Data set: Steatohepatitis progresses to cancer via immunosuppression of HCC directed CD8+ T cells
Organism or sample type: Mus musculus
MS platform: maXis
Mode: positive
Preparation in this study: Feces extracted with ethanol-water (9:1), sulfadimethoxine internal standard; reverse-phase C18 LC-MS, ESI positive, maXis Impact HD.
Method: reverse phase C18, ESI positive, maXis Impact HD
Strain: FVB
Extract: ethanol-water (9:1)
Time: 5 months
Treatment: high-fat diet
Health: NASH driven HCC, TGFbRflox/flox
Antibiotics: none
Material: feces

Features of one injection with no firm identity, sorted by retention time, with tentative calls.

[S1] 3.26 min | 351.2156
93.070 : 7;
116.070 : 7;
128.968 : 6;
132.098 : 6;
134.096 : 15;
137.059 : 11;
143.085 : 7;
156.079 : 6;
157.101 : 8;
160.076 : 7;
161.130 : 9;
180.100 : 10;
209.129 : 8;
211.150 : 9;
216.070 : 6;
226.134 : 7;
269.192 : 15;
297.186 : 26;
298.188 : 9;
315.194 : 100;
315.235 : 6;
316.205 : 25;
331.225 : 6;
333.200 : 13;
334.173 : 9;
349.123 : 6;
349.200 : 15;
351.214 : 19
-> Likely formula C20H30O5 ([M+H]+, ion C20H31O5+). Estimated probability 0.81.
Annotated peaks: 93.070 = C7H9+ | 137.059 = C8H9O2+ | 143.085 = C11H11+ | 157.101 = C12H13+ loss of C8H18O5 | 297.186 = C20H25O2+ loss of 3 H2O | 315.194 = C20H27O3+ loss of 2 H2O | 351.214 = C20H31O5+ (precursor)

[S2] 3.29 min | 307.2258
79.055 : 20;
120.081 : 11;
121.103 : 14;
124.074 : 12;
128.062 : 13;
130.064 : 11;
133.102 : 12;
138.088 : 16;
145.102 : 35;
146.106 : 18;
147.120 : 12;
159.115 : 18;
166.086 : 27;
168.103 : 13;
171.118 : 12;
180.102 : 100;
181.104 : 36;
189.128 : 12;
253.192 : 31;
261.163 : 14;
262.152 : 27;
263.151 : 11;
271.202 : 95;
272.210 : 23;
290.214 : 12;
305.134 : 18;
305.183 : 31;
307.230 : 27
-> Low-mass fragments fit 79.055 C6H7+. No confident formula. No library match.

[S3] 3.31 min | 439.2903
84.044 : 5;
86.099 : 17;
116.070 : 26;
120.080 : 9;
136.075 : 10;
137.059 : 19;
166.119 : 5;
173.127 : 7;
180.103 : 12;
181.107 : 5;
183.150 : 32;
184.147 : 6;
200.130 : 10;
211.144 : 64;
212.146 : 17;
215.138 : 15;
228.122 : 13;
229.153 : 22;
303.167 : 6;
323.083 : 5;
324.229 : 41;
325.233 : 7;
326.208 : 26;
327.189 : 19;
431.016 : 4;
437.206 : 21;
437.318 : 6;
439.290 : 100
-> Likely formula C22H38N4O5 ([M+H]+, ion C22H39N4O5+). Likely class: Polypeptides. A better scan would help confirm this. Estimated probability 0.92.
Annotated peaks: 84.044 = C4H6NO+ | 116.070 = C5H10NO2+ | 120.080 = C8H10N+ | 136.075 = C8H10NO+ | 137.059 = C8H9O2+ | 166.119 = C5H16N3O3+ | 183.150 = C10H19N2O+ | 200.130 = C13H16N2+• | 211.144 = C11H19N2O2+ | 215.138 = C10H19N2O3+ | 228.122 = C11H18NO4+ | 303.167 = C12H23N4O5+ loss of C10H16 | 326.208 = C16H28N3O4+ loss of C6H11NO | 327.189 = C16H27N2O5+ loss of C6H12N2 | 439.290 = C22H39N4O5+ (precursor)
Structure candidates for C22H38N4O5 [M+H]+, most likely first: CCC(C)C(N)C(=O)N1CCCC1C(=O)NC(CC(C)C)C(=O)N1CCCC1C(=O)O (in silico) 4% | CC(C)CC(N)C(=O)N1CCCC1C(=O)NC(CC(C)C)C(=O)N1CCCC1C(=O)O (in silico) 4% | CCC(C)C(NC(=O)C1CCCN1C(=O)C(N)CC(C)C)C(=O)N1CCCC1C(=O)O (in silico) 3% | something else 89%

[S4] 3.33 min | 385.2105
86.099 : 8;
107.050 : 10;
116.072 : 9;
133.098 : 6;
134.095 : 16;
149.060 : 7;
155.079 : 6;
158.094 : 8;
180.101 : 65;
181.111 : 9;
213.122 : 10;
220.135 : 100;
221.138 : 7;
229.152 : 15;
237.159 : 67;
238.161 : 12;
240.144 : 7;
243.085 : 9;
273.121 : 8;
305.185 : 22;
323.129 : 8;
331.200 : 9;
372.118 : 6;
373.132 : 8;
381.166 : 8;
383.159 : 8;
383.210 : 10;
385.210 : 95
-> Ion formula probably C22H29N2O4+. Estimated probability 0.59.
Annotated peaks: 133.098 = C5H13N2O2+ | 149.060 = C9H9O2+ | 180.101 = C10H14NO2+ | 213.122 = C10H17N2O3+ loss of C12H12O | 237.159 = C13H21N2O2+ loss of C9H8O2 | 305.185 = C17H25N2O3+ loss of C5H4O | 331.200 = C19H27N2O3+ loss of C3H2O | 385.210 = C22H29N2O4+ (precursor)

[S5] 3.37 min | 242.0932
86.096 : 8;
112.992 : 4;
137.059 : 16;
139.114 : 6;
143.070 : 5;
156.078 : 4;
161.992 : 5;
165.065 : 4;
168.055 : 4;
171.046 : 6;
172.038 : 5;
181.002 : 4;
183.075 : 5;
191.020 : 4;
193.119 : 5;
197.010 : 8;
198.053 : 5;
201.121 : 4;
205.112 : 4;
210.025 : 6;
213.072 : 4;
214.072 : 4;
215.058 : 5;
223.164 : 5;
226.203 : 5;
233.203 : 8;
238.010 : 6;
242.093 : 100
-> Low-mass fragments fit 168.055 C10H6N3+, 86.096 C5H12N+. Often a marker: 86.096 (leucine or isoleucine immonium); isomers are possible. No confident formula. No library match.

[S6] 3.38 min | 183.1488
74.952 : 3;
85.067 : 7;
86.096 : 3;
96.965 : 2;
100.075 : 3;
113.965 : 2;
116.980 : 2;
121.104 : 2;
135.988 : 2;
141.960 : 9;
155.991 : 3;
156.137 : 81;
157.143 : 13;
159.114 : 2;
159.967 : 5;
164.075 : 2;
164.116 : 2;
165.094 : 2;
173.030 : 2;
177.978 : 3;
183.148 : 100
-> Likely formula C10H18N2O ([M+H]+, ion C10H19N2O+). A better scan would help confirm this. Estimated probability 0.91.
Annotated peaks: 156.137 = C9H18NO+ loss of HCN | 183.148 = C10H19N2O+ (precursor)

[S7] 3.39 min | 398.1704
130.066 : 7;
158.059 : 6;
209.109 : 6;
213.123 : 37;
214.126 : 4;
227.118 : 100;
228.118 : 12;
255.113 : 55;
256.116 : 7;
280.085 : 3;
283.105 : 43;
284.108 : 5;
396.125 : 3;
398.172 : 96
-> Likely formula C21H23N3O5 ([M+H]+, ion C21H24N3O5+). Likely class: Carboxylic acids and derivatives. A better scan would help confirm this. Estimated probability 0.85.
Annotated peaks: 130.066 = C9H8N+ | 158.059 = C10H8NO+ | 213.123 = C10H17N2O3+ loss of C11H7NO2 | 227.118 = C14H15N2O+ loss of C7H9NO4 | 255.113 = C15H15N2O2+ loss of C6H9NO3 | 398.172 = C21H24N3O5+ (precursor)

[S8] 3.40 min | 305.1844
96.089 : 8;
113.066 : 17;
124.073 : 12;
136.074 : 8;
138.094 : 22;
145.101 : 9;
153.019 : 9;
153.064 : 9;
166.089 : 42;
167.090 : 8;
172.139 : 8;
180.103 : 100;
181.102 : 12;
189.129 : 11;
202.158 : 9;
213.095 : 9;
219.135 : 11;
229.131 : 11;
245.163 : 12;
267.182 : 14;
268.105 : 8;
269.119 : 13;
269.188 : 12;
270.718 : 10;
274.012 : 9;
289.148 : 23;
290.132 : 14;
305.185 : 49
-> Ion formula probably C17H25N2O3+. A better scan would help confirm this.

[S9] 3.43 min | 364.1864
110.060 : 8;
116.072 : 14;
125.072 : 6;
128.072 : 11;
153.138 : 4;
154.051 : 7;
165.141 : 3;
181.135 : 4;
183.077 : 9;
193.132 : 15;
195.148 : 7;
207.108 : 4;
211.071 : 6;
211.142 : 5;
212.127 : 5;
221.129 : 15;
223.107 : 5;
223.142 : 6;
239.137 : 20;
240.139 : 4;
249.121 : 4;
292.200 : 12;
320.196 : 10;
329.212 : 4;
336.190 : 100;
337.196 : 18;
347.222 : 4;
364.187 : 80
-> Ion formula probably C18H26N3O5+. A better scan would help confirm this. Estimated probability 0.88.
Annotated peaks: 110.060 = C6H8NO+ | 153.138 = C9H17N2+ | 183.077 = C8H11N2O3+ loss of C10H15NO2 | 193.132 = C11H17N2O+ loss of C7H9NO4 | 195.148 = C11H19N2O+ loss of C7H7NO4 | 211.071 = C9H11N2O4+ loss of C9H15NO | 212.127 = C11H18NO3+ loss of C7H8N2O2 | 221.129 = C12H17N2O2+ loss of C6H9NO3 | 223.107 = C11H15N2O3+ loss of C7H11NO2 | 292.200 = C16H26N3O2+ loss of C2O3 | 320.196 = C17H26N3O3+ loss of CO2 | 336.190 = C17H26N3O4+ loss of CO | 364.187 = C18H26N3O5+ (precursor)

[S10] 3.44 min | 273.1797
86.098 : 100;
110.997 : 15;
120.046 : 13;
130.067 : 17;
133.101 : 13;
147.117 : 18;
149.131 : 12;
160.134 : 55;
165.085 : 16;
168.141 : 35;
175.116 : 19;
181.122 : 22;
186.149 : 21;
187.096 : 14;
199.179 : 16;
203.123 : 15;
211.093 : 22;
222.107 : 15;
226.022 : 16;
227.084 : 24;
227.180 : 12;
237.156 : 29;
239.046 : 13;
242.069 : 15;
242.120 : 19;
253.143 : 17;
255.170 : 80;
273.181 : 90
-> Ion formula probably C13H25N2O4+. A better scan would help confirm this.

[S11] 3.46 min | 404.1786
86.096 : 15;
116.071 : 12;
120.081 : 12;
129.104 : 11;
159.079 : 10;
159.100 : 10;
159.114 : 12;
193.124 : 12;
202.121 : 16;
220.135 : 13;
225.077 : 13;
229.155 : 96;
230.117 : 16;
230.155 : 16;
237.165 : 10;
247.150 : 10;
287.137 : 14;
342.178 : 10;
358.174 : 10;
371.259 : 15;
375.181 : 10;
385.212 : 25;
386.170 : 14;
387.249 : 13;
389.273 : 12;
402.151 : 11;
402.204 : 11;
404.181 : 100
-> Precursor loses CH2O2 to 358.174. Low-mass fragments fit 116.071 C5H10NO2+, 86.096 C5H12N+. Often a marker: 86.096 (leucine or isoleucine immonium); isomers are possible. No confident formula. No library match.

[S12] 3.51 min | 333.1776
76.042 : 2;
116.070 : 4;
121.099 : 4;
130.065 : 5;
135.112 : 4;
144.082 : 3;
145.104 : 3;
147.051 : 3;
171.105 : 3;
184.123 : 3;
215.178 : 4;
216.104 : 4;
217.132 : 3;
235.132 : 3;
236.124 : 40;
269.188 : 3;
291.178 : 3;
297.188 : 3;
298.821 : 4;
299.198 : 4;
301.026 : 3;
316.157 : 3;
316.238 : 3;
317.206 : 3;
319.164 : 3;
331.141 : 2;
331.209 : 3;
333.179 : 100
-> Ion formula probably C16H26N2NaO4+. A better scan would help confirm this.

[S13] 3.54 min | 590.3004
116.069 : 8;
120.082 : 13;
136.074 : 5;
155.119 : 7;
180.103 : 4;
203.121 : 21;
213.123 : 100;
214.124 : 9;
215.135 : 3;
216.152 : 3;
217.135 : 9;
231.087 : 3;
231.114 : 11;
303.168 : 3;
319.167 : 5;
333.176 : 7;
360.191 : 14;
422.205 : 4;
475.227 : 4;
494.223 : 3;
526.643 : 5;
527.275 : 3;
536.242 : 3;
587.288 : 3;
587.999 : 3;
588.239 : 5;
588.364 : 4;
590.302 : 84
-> Likely formula C29H43N5O6S ([M+H]+, ion C29H44N5O6S+). A better scan would help confirm this. Estimated probability 0.88.
Annotated peaks: 203.121 = C9H19N2OS+ | 213.123 = C10H17N2O3+ | 333.176 = C13H25N4O6+ | 475.227 = C25H35N2O5S+ loss of C4H9N3O | 590.302 = C29H44N5O6S+ (precursor)
Structure candidates for C29H43N5O6S [M+H]+, most likely first: CSCCC(NC(=O)C(N)C(C)C)C(=O)NC(Cc1ccccc1)C(=O)N1CCCC1C(=O)N1CCCC1C(=O)O (in silico) 16% | something else 84%

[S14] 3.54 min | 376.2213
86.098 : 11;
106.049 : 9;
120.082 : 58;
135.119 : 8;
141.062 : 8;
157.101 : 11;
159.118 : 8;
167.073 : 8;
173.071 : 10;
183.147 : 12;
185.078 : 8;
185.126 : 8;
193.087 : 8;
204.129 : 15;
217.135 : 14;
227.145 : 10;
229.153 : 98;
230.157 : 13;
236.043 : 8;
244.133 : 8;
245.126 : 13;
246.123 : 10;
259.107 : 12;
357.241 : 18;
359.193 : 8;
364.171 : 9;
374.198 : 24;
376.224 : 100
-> Ion formula probably C20H30N3O4+.

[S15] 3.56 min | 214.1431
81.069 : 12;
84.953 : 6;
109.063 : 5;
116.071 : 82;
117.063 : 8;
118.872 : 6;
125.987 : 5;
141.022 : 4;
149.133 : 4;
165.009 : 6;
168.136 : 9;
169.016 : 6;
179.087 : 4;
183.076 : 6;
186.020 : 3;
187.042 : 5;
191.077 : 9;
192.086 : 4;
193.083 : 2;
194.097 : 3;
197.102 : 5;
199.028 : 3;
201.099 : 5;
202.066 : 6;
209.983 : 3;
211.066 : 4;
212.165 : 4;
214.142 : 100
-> Low-mass fragments fit 116.071 C5H10NO2+, 81.069 C6H9+. Ranked ion formulas (unconfirmed): C11H20NO3+ 0.29. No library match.

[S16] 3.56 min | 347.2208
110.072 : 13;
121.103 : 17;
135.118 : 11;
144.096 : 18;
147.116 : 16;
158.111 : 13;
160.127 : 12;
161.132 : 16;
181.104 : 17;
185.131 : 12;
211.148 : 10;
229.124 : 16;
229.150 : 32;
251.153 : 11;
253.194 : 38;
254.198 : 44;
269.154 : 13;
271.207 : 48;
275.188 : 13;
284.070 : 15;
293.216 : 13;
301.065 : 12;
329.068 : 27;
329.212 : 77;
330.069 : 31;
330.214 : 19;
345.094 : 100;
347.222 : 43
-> The ion is C21H31O4+. Some main peaks are unassigned, so the spectrum may be mixed.

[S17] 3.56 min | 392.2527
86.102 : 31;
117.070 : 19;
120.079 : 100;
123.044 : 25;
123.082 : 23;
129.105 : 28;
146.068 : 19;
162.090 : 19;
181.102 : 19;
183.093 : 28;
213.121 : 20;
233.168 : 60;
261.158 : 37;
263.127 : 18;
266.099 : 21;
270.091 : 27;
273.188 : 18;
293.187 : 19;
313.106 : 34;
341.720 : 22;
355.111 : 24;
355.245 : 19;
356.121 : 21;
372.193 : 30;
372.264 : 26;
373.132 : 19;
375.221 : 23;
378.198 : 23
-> The ion is C21H34N3O4+. A better scan would help confirm this.

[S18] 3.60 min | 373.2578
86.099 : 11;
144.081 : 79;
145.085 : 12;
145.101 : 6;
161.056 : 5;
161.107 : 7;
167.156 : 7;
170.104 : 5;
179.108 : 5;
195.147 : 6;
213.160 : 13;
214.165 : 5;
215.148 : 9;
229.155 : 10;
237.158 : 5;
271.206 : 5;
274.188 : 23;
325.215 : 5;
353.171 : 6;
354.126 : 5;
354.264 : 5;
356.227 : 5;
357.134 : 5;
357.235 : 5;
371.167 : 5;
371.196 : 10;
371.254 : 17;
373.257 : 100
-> Low-mass fragments fit 161.107 C10H13N2+, 145.101 C11H13+, 144.081 C10H10N+. No confident formula. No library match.

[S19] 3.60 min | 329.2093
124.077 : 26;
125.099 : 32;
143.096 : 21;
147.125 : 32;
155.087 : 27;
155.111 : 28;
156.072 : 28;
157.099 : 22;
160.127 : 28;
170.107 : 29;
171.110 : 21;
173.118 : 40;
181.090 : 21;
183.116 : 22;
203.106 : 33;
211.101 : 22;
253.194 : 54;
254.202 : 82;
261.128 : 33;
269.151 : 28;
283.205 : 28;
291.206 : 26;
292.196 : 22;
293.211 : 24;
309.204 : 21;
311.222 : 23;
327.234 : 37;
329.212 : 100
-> Precursor loses HF to 309.204, CH2O2 to 283.205. Low-mass fragments fit 147.125 C5H15N4O+. No confident formula. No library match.
